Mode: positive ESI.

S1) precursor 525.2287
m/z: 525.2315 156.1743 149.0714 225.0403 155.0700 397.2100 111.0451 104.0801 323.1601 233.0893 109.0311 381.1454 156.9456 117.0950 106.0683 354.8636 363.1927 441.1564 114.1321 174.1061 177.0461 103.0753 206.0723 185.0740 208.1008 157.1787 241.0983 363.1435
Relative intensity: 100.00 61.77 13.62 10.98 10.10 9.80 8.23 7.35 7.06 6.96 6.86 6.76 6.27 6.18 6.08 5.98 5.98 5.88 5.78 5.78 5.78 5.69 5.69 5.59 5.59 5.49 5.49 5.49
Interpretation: Small ions: 156.1743 C10H22N+, 104.0801 C3H10N3O+. It comes off at 376 s.

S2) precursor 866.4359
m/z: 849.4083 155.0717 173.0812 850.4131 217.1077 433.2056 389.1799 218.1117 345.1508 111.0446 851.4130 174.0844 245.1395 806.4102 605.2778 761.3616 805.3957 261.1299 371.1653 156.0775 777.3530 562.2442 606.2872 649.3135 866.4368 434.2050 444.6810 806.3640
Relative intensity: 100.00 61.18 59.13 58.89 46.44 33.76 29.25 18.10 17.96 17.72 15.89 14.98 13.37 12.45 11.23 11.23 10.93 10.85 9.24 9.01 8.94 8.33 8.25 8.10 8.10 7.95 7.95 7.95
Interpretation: Mass differences fit NH3 to 849.4083, C2H4O2 to 806.4102. It comes off at 380 s.

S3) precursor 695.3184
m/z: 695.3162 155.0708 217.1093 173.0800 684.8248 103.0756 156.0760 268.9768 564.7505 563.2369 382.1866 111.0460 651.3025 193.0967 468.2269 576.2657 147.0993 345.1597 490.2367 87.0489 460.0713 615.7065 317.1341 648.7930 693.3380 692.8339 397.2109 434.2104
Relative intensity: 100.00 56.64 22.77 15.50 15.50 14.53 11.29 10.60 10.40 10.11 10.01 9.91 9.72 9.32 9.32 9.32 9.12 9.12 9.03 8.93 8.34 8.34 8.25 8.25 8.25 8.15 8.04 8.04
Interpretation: Small ions: 111.0460 C6H7O2+. It comes off at 381 s.

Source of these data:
MS platform: maXis
Run type: blank
Method: C18 reversed phase, positive mode, LC-MS/MS, maXis Impact
Title: Swab background analysis of catchall buccal swabs
Tags: Swab background
